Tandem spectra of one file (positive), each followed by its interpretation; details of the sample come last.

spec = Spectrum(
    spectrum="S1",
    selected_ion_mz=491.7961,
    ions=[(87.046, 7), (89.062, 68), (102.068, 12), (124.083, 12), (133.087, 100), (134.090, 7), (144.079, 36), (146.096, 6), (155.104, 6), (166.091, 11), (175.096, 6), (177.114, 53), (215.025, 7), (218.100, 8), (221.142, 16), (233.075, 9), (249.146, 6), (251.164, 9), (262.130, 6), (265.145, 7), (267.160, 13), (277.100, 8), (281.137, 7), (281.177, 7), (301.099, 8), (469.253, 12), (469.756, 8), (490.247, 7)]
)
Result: By mass alone: 89.062 C4H9O2+, 87.046 C4H7O2+. RT = 232 s

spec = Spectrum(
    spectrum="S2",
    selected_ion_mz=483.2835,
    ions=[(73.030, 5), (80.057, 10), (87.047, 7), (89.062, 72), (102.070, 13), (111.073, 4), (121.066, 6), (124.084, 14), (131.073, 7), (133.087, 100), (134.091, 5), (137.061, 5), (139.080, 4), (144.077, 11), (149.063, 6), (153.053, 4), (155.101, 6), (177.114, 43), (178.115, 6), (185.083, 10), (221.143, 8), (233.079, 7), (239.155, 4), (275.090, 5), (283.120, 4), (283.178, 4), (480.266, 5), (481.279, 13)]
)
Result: By mass alone: 89.062 C4H9O2+, 73.030 C3H5O2+. RT = 232 s

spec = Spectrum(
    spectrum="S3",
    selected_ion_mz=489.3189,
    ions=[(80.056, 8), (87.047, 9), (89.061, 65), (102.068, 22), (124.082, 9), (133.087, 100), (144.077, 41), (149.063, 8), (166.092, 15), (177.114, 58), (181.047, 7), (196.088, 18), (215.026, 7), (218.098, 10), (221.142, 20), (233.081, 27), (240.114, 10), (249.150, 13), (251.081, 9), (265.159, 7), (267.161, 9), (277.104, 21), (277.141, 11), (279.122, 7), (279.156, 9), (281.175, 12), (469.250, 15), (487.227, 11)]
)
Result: By mass alone: 89.061 C4H9O2+. Formula candidates: C24H45N2O8+ 0.09. RT = 232 s

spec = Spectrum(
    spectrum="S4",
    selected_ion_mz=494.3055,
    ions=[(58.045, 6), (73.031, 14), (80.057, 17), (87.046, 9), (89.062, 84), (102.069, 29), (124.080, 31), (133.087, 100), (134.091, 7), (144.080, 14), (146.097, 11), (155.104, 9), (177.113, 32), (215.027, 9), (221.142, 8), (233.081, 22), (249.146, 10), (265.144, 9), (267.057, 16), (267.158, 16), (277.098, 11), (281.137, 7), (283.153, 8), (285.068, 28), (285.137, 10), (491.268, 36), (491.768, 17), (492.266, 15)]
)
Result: By mass alone: 89.062 C4H9O2+, 87.046 C4H7O2+. RT = 235 s

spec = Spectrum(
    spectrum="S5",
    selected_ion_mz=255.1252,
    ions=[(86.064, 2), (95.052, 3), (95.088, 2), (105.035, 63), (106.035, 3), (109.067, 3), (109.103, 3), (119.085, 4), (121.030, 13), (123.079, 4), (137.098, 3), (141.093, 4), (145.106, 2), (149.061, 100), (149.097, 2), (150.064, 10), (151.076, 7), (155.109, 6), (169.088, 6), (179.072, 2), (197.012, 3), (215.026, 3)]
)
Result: [M+H]+ of C13H18O5, probably 2-[2-(2-hydroxyethoxy)ethoxy]ethyl benzoate, O=C(OCCOCCOCCO)c1ccccc1. RT = 236 s.
Assigned peaks: 169.088 C9H13O3+ (loss of C4H6O2) | 155.109 C9H15O2+ | 151.076 C9H11O2+ (piece *CCOC(=O)c1ccccc1) | 149.061 C9H9O2+ (piece *CCOC(=O)c1ccccc1) | 121.030 C7H5O2+ (piece *OC(=O)c1ccccc1) | 105.035 C7H5O+ benzoyl
Ranked candidates for C13H18O5 [M+H]+: 77% 2-[2-(2-hydroxyethoxy)ethoxy]ethyl benzoate, O=C(OCCOCCOCCO)c1ccccc1 | 23% other

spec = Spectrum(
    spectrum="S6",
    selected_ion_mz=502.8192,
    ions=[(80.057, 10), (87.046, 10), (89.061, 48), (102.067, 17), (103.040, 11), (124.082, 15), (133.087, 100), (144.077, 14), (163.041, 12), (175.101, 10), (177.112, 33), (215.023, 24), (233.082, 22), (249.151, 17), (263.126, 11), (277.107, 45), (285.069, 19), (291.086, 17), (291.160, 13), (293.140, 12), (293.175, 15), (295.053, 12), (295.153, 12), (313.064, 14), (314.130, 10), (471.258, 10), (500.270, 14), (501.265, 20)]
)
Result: By mass alone: 89.061 C4H9O2+, 87.046 C4H7O2+. RT = 236 s

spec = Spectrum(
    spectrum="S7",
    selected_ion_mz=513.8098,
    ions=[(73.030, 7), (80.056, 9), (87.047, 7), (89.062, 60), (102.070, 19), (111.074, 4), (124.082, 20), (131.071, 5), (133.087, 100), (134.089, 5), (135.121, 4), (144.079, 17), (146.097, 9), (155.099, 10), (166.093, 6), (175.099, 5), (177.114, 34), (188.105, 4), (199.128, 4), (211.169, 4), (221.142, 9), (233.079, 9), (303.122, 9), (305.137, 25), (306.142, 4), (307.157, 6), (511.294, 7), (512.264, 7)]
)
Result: By mass alone: 89.062 C4H9O2+, 87.047 C4H7O2+, 73.030 C3H5O2+. RT = 237 s

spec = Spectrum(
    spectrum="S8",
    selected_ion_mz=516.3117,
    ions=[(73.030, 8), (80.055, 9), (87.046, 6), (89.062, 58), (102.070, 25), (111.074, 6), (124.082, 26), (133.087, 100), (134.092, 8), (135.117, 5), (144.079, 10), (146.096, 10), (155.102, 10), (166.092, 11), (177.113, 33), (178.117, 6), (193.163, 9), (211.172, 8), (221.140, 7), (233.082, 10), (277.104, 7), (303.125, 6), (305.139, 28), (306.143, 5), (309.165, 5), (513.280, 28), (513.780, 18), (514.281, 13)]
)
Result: Ion formula probably C26H46NO9+. This scan alone may not settle the call. RT = 237 s.
Assigned peaks: 233.082 C13H13O4+ | 221.140 C10H21O5+ | 211.172 C13H23O2+ | 177.113 C8H17O4+ | 135.117 C10H15+ | 133.087 C6H13O3+ | 89.062 C4H9O2+ | 87.046 C4H7O2+ | 73.030 C3H5O2+

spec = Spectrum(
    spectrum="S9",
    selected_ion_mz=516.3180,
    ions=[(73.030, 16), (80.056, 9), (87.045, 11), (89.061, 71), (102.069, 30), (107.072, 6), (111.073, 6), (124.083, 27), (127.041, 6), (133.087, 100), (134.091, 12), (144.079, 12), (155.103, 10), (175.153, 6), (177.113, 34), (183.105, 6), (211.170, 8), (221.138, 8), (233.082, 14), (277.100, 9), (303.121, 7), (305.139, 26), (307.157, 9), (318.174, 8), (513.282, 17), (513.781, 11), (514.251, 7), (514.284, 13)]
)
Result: Ion formula probably C26H46NO9+. This scan alone may not settle the call. RT = 238 s.
Assigned peaks: 233.082 C13H13O4+ | 221.138 C10H21O5+ | 211.170 C13H23O2+ | 183.105 C10H15O3+ | 177.113 C8H17O4+ | 133.087 C6H13O3+ | 127.041 C6H7O3+ | 107.072 C4H11O3+ | 89.061 C4H9O2+ | 87.045 C4H7O2+ | 73.030 C3H5O2+

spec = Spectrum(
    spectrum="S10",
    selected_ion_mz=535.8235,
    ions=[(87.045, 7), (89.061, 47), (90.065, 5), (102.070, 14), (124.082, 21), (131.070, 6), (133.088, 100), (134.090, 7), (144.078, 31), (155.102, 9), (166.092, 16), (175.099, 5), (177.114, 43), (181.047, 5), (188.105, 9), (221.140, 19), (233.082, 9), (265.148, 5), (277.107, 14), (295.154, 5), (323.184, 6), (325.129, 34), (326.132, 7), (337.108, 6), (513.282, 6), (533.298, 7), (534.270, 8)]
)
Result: By mass alone: 89.061 C4H9O2+, 87.045 C4H7O2+. RT = 238 s

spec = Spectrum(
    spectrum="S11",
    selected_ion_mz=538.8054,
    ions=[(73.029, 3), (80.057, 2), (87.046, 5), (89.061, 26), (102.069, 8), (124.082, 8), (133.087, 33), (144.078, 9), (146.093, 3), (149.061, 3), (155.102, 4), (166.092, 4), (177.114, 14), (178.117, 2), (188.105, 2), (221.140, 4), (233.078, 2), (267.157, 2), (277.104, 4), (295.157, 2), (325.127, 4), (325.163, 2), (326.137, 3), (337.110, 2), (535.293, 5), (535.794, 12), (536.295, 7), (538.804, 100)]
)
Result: By mass alone: 89.061 C4H9O2+, 87.046 C4H7O2+, 73.029 C3H5O2+. RT = 239 s

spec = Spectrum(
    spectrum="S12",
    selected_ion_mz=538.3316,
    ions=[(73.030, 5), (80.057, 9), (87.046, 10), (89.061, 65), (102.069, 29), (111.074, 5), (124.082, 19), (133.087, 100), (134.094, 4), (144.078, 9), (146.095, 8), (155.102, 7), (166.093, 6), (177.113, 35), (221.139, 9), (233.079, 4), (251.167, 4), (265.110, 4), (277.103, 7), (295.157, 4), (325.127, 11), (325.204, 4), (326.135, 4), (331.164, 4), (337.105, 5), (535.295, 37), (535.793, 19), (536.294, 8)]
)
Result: By mass alone: 89.061 C4H9O2+, 87.046 C4H7O2+, 73.030 C3H5O2+. RT = 239 s

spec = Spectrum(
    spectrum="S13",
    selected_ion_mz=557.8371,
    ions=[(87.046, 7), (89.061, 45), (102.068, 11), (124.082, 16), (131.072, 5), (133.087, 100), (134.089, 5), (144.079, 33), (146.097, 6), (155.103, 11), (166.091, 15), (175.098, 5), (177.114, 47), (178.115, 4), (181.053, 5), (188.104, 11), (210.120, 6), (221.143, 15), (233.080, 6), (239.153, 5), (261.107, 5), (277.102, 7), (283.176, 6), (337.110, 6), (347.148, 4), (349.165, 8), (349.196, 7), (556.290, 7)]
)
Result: By mass alone: 89.061 C4H9O2+, 87.046 C4H7O2+. RT = 240 s

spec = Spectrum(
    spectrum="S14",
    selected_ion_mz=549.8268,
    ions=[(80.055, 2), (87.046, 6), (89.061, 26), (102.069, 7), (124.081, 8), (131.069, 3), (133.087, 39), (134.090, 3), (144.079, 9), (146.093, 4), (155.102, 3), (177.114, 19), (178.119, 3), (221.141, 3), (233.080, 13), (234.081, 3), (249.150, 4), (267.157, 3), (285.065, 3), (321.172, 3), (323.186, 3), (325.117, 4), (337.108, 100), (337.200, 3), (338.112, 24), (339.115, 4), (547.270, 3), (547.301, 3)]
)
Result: By mass alone: 89.061 C4H9O2+, 87.046 C4H7O2+. RT = 240 s

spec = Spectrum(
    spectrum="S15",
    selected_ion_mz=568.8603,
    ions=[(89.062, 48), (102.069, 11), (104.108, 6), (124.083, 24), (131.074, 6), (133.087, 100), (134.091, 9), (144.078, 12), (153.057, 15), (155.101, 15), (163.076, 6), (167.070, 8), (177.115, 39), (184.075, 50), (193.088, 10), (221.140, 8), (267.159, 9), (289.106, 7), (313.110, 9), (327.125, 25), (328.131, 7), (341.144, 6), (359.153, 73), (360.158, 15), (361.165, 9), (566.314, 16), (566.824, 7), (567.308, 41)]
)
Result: By mass alone: 104.108 C5H14NO+, 89.062 C4H9O2+. RT = 243 s

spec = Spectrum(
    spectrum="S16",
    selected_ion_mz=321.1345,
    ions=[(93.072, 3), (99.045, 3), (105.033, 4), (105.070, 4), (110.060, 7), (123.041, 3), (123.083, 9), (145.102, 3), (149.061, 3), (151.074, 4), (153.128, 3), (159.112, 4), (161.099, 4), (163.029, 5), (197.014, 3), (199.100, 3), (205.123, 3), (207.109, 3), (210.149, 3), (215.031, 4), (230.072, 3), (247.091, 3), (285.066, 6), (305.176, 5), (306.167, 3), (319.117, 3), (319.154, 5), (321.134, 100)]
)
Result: Ion formula probably C17H21O6+. This scan alone may not settle the call. RT = 244 s

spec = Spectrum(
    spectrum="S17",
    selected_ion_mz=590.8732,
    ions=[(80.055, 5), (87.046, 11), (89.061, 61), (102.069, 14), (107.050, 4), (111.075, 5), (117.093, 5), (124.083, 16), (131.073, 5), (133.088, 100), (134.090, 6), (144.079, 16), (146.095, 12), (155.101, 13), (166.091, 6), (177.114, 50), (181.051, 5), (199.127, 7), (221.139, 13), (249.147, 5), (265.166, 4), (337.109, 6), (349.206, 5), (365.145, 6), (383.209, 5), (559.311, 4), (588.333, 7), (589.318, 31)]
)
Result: By mass alone: 89.061 C4H9O2+, 87.046 C4H7O2+. RT = 244 s

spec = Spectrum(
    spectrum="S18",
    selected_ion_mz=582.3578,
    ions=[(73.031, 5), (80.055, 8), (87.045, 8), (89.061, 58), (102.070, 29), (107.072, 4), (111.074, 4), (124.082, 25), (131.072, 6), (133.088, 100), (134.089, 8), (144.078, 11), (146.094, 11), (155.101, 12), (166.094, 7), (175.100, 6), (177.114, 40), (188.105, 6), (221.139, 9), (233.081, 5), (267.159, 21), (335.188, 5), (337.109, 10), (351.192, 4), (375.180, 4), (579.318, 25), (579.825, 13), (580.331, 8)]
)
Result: Ion formula probably C38H48NO4+. This ion alone may not settle the call. RT = 245 s.
Assigned peaks: 267.159 C15H23O4+ | 233.081 C13H13O4+ | 131.072 C6H11O3+ | 107.072 C4H11O3+ | 87.045 C4H7O2+ | 73.031 C3H5O2+

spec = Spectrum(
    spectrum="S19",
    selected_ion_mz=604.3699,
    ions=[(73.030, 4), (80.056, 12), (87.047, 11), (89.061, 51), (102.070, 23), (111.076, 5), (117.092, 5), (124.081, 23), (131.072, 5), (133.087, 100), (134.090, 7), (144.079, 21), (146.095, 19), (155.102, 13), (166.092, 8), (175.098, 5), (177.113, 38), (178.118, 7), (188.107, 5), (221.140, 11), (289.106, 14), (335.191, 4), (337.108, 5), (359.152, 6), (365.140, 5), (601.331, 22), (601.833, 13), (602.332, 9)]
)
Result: By mass alone: 89.061 C4H9O2+, 87.047 C4H7O2+. RT = 246 s

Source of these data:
Source: Homo sapiens
Mass spectrometer: maXis
Preparation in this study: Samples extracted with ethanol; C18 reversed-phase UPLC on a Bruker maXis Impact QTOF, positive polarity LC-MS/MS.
Clinical group: healthy late preterm infant
Material: skin swab
Method: C18 RP-UPLC maXis Impact positive mode
Repository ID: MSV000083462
